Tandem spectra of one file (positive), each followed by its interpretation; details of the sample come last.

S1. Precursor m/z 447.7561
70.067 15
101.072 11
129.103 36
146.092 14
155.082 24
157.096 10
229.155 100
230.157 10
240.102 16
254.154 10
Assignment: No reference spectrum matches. Formula: undetermined. Small ions: 155.082 C7H11N2O2+, 146.092 C5H12N3O2+, 129.103 C6H13N2O+. RT = 3.4 min

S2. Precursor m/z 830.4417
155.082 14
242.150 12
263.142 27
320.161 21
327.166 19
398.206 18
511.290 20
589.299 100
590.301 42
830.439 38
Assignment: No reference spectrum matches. Formula: undetermined. Small ions: 155.082 C7H11N2O2+. RT = 3.9 min

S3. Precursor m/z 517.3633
84.081 5 C5H10N+
128.074 4
129.103 9 C6H13N2O+
130.085 8
145.102 4 C11H13+
147.114 16 C6H15N2O2+
229.158 4
307.244 5 C23H31+
325.253 12 C23H33O+
517.365 100 precursor
Assignment: Tentative composition C30H49N2O5+. Confidence 0.68. RT = 4.6 min.
Possible structures for C30H48N2O5 [M+H]+ (probability): CC(CCC(=O)NC(CCCCN)C(=O)O)C1CCC2C3CCC4CC(=O)CCC4(C)C3CC(=O)C12C (in silico), p=0.10 | CC(CCC(=O)NC(CCCCN)C(=O)O)C1CCC2C3C(=O)CC4CCCCC4(C)C3CC(=O)C12C (in silico), p=0.04 | other, p=0.86

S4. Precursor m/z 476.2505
70.064 6
72.081 5 C4H10N+
120.081 7 C8H10N+
130.068 3
173.092 100 C7H13N2O3+
174.096 13
177.107 5
205.096 16
206.100 4
304.171 3
Assignment: Tentative composition C23H34N5O6+. Confidence 0.59. RT = 3.2 min.
Possible structures for C23H33N5O6 [M+H]+ (probability): CC(C)C(NC(=O)CNC(=O)C(N)Cc1ccccc1)C(=O)NCC(=O)N1CCCC1C(=O)O (in silico), p=0.11 | other, p=0.89

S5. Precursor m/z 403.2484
147.116 26
197.133 54 C15H17+
211.149 28 C16H19+
291.176 30
321.222 70 C23H29O+ loss of CH6O4
331.204 26
339.231 71
349.216 61 C24H29O2+ loss of 3 H2O
367.228 100 C24H31O3+ loss of 2 H2O
368.231 25
Assignment: Likely Dehydrocholic acid, CC(CCC(=O)O)C1CCC2C3C(=O)CC4CC(=O)CCC4(C)C3CC(=O)C12C or a close isomer (C24H34O5, [M+H]+). Confidence 0.76. RT = 4.9 min.
Possible structures for C24H34O5 [M+H]+ (probability): Dehydrocholic acid, CC(CCC(=O)O)C1CCC2C3C(=O)CC4CC(=O)CCC4(C)C3CC(=O)C12C, p=0.14 | CC(CCC(=O)O)C1CCC2C3CC(=O)C4CC(=O)CCC4(C)C3CC(=O)C12C, p=0.06 | CC12C(=O)CC3C(C(=O)CC4(C)CC(=O)CCC34C)C1CCC2CCCC(=O)O, p=0.05 | 3,12,15-Trioxo-5beta-cholan-24-oic Acid, CC(CCC(=O)O)C1CC(=O)C2C3CCC4CC(=O)CCC4(C)C3CC(=O)C12C, p=0.04 | other, p=0.71

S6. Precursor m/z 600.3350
157.096 11
171.077 36 C7H11N2O3+
172.078 9
175.104 7
242.150 12 C11H20N3O3+
270.145 30 C12H20N3O4+
283.140 8
345.178 100 C14H25N4O6+
346.180 22
525.306 8 C24H41N6O7+ loss of C2H5NO2
Assignment: Ion C26H46N7O9+, likely [M+H]+ of C26H45N7O9; structure open. Confidence 0.79. RT = 3.1 min

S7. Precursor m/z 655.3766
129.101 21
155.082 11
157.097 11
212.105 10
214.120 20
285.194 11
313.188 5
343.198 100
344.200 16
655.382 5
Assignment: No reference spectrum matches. Formula: undetermined. Small ions: 157.097 C7H13N2O2+, 155.082 C7H11N2O2+. RT = 3.5 min

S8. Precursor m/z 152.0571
61.014 5
93.007 7
107.035 7 C4H3N4+ loss of CH3NO
107.049 8
109.050 5 C4H5N4+ loss of HNCO
110.036 60 C4H4N3O+ loss of CH2N2
134.049 5
135.031 100 C5H3N4O+ loss of NH3
136.014 16
152.057 43 precursor
Assignment: Ion formula C5H6N5O+; adduct and structure open. A better scan would help confirm this. Confidence 0.98. RT = 0.3 min

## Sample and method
Organism or sample type: Acinonyx jubatus
Instrument: maXis
Sample metadata: material: feces; time: day 3 of diet change; health: healthy
Title: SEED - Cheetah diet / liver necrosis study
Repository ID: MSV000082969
